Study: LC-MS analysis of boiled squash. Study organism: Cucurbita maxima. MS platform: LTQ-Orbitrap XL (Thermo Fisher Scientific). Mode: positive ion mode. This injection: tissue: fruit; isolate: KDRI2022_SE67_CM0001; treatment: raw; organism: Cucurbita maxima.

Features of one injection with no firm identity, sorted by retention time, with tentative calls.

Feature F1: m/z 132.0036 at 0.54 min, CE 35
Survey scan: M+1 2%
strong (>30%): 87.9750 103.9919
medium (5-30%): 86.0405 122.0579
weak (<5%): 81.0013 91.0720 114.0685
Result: Likely inorganic or metal-containing ion. This scan alone may not settle the call.

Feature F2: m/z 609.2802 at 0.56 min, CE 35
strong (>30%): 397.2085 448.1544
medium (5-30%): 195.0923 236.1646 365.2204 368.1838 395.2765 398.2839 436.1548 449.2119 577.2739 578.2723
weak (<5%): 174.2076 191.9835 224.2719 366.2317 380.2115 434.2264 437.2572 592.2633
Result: Tentatively Reserpine, COC(=O)C1C2CC3c4[nH]c5cc(OC)ccc5c4CCN3CC2CC(OC(=O)c2cc(OC)c(OC)c(OC)c2)C1OC (C33H40N2O9, [M+H]+).
Peak formulas, by exact mass: 195.0923 C13H11N2+; 236.1646 C14H22NO2+; 368.1838 C22H26NO4+; 398.2839 C29H36N+; 449.2119 C31H29O3+
Structure candidates for C33H40N2O9 [M+H]+, most likely first: Reserpine, COC(=O)C1C2CC3c4[nH]c5cc(OC)ccc5c4CCN3CC2CC(OC(=O)c2cc(OC)c(OC)c(OC)c2)C1OC: 0.56; something else: 0.44

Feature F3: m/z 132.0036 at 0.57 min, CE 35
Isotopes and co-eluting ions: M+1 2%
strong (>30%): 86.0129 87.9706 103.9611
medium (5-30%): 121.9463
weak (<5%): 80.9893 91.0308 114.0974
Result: Likely inorganic or metal-containing ion.

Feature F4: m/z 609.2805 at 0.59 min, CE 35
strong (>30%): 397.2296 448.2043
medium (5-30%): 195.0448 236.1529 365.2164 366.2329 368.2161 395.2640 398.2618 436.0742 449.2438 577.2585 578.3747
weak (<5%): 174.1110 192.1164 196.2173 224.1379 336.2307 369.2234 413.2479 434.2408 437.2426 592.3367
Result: Tentatively Reserpine, COC(=O)C1C2CC3c4[nH]c5cc(OC)ccc5c4CCN3CC2CC(OC(=O)c2cc(OC)c(OC)c(OC)c2)C1OC (C33H40N2O9, [M+H]+).
Peak formulas, by exact mass: 195.0448 C13H7O2+; 365.2164 C17H33O8+; 577.2585 C32H37N2O8+
Structure candidates for C33H40N2O9 [M+H]+, most likely first: Reserpine, COC(=O)C1C2CC3c4[nH]c5cc(OC)ccc5c4CCN3CC2CC(OC(=O)c2cc(OC)c(OC)c(OC)c2)C1OC: 0.56; something else: 0.44

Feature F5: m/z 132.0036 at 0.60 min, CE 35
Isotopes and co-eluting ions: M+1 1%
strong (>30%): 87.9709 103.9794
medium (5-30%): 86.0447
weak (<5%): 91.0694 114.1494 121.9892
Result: Likely inorganic or metal-containing ion. This scan alone may not settle the call.

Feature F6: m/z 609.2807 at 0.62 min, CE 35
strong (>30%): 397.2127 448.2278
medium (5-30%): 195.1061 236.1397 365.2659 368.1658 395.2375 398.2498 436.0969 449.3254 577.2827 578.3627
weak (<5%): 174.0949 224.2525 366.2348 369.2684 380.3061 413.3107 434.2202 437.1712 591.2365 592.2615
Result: Tentatively Reserpine, COC(=O)C1C2CC3c4[nH]c5cc(OC)ccc5c4CCN3CC2CC(OC(=O)c2cc(OC)c(OC)c(OC)c2)C1OC (C33H40N2O9, [M+H]+).
Peak formulas, by exact mass: 368.1658 C25H22NO2+; 448.2278 C31H30NO2+
Structure candidates for C33H40N2O9 [M+H]+, most likely first: Reserpine, COC(=O)C1C2CC3c4[nH]c5cc(OC)ccc5c4CCN3CC2CC(OC(=O)c2cc(OC)c(OC)c(OC)c2)C1OC: 0.56; Methoserpidine, COC(=O)C1C2CC3c4[nH]c5ccc(OC)cc5c4CCN3CC2CC(OC(=O)c2cc(OC)c(OC)c(OC)c2)C1OC: 0.20; something else: 0.24

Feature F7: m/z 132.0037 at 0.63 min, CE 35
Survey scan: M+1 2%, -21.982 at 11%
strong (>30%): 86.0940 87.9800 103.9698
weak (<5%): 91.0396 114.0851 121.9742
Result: Likely inorganic or metal-containing ion.

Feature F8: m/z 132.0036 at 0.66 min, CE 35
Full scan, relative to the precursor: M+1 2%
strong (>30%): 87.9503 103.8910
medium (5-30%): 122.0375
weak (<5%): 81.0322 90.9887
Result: Likely inorganic or metal-containing ion.

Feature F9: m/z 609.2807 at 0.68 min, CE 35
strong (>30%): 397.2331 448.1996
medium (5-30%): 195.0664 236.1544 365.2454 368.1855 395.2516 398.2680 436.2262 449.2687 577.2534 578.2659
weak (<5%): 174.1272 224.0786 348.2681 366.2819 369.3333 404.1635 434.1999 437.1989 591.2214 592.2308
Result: Likely Reserpine, COC(=O)C1C2CC3c4[nH]c5cc(OC)ccc5c4CCN3CC2CC(OC(=O)c2cc(OC)c(OC)c(OC)c2)C1OC (C33H40N2O9, [M+H]+).
Peak formulas, by exact mass: 195.0664 C10H11O4+; 368.1855 C22H26NO4+; 397.2331 C20H33N2O6+; 398.2680 C25H36NO3+; 436.2262 C30H30NO2+; 577.2534 C32H37N2O8+
Structure candidates for C33H40N2O9 [M+H]+, most likely first: Reserpine, COC(=O)C1C2CC3c4[nH]c5cc(OC)ccc5c4CCN3CC2CC(OC(=O)c2cc(OC)c(OC)c(OC)c2)C1OC: 0.71; Methoserpidine, COC(=O)C1C2CC3c4[nH]c5ccc(OC)cc5c4CCN3CC2CC(OC(=O)c2cc(OC)c(OC)c(OC)c2)C1OC: 0.17; COC(=O)C1C(OC)C(OC(=O)c2cc(OC)c(OC)c(OC)c2)CC2CCN3CCc4c([nH]c5cc(OC)ccc45)C3C21: 0.04; something else: 0.08

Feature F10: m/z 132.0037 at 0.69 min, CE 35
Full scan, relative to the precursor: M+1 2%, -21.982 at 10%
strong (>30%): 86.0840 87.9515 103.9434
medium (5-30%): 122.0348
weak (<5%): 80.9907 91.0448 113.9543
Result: Likely inorganic or metal-containing ion.

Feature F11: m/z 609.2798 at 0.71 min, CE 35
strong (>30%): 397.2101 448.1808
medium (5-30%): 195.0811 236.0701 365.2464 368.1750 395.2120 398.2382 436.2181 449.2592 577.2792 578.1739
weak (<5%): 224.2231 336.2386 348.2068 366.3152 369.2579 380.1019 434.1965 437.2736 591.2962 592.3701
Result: Best ion formula, uncertain: C33H41N2O9+.
Peak formulas, by exact mass: 195.0811 C14H11O+; 236.0701 C15H10NO2+; 395.2120 C27H27N2O+; 397.2101 C23H29N2O4+; 449.2592 C31H33N2O+
Structure candidates for C33H40N2O9 [M+H]+, most likely first: Reserpine, COC(=O)C1C2CC3c4[nH]c5cc(OC)ccc5c4CCN3CC2CC(OC(=O)c2cc(OC)c(OC)c(OC)c2)C1OC: 0.30; Methoserpidine, COC(=O)C1C2CC3c4[nH]c5ccc(OC)cc5c4CCN3CC2CC(OC(=O)c2cc(OC)c(OC)c(OC)c2)C1OC: 0.09; something else: 0.61

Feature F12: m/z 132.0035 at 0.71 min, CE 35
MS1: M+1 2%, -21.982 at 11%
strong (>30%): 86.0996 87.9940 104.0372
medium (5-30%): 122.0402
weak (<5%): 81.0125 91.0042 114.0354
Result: Likely inorganic or metal-containing ion. This scan alone may not settle the call.

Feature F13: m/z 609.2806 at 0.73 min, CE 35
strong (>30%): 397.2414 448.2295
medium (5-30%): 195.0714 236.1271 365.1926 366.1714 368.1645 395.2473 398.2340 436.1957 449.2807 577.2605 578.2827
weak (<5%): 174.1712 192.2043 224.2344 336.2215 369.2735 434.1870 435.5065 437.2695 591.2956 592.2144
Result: Tentatively Reserpine, COC(=O)C1C2CC3c4[nH]c5cc(OC)ccc5c4CCN3CC2CC(OC(=O)c2cc(OC)c(OC)c(OC)c2)C1OC (C33H40N2O9, [M+H]+). This scan alone may not settle the call.
Peak formulas, by exact mass: 236.1271 C13H18NO3+; 366.1714 C22H24NO4+; 368.1645 C25H22NO2+; 395.2473 C28H31N2+; 398.2340 C24H32NO4+; 436.1957 C22H30NO8+; 449.2807 C28H37N2O3+
Structure candidates for C33H40N2O9 [M+H]+, most likely first: Reserpine, COC(=O)C1C2CC3c4[nH]c5cc(OC)ccc5c4CCN3CC2CC(OC(=O)c2cc(OC)c(OC)c(OC)c2)C1OC: 0.58; Methoserpidine, COC(=O)C1C2CC3c4[nH]c5ccc(OC)cc5c4CCN3CC2CC(OC(=O)c2cc(OC)c(OC)c(OC)c2)C1OC: 0.12; something else: 0.30

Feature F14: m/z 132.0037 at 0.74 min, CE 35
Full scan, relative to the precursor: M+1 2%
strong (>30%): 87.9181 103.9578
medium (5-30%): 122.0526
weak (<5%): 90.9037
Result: Likely inorganic or metal-containing ion.

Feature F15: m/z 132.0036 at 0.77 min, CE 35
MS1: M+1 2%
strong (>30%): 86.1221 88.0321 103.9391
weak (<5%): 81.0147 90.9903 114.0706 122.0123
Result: Likely inorganic or metal-containing ion. This scan alone may not settle the call.

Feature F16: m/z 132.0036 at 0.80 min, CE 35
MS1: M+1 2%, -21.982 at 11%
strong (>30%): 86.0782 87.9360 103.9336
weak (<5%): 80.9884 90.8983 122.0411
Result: Likely inorganic or metal-containing ion. This scan alone may not settle the call.

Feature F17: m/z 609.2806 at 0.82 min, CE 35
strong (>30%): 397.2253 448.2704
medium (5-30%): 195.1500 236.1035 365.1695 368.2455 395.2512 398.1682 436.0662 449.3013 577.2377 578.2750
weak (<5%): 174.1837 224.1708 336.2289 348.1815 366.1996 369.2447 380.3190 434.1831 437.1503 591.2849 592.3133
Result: Tentatively Reserpine, COC(=O)C1C2CC3c4[nH]c5cc(OC)ccc5c4CCN3CC2CC(OC(=O)c2cc(OC)c(OC)c(OC)c2)C1OC (C33H40N2O9, [M+H]+). This scan alone may not settle the call.
Peak formulas, by exact mass: 195.1500 C11H19N2O+; 365.1695 C18H25N2O6+; 449.3013 C30H41O3+
Structure candidates for C33H40N2O9 [M+H]+, most likely first: Reserpine, COC(=O)C1C2CC3c4[nH]c5cc(OC)ccc5c4CCN3CC2CC(OC(=O)c2cc(OC)c(OC)c(OC)c2)C1OC: 0.52; Methoserpidine, COC(=O)C1C2CC3c4[nH]c5ccc(OC)cc5c4CCN3CC2CC(OC(=O)c2cc(OC)c(OC)c(OC)c2)C1OC: 0.15; something else: 0.33

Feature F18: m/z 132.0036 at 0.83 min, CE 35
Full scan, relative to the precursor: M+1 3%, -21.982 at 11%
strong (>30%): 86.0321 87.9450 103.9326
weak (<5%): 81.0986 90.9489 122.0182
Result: Likely inorganic or metal-containing ion. This scan alone may not settle the call.

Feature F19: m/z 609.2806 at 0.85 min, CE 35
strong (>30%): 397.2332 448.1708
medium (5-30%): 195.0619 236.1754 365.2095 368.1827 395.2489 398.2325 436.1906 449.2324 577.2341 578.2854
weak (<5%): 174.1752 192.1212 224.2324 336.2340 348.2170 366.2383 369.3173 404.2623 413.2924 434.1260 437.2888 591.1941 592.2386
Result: Tentatively Reserpine, COC(=O)C1C2CC3c4[nH]c5cc(OC)ccc5c4CCN3CC2CC(OC(=O)c2cc(OC)c(OC)c(OC)c2)C1OC (C33H40N2O9, [M+H]+). This scan alone may not settle the call.
Peak formulas, by exact mass: 195.0619 C5H11N2O6+; 395.2489 C28H31N2+; 397.2332 C20H33N2O6+; 398.2325 C24H32NO4+
Structure candidates for C33H40N2O9 [M+H]+, most likely first: Reserpine, COC(=O)C1C2CC3c4[nH]c5cc(OC)ccc5c4CCN3CC2CC(OC(=O)c2cc(OC)c(OC)c(OC)c2)C1OC: 0.58; Methoserpidine, COC(=O)C1C2CC3c4[nH]c5ccc(OC)cc5c4CCN3CC2CC(OC(=O)c2cc(OC)c(OC)c(OC)c2)C1OC: 0.18; something else: 0.24
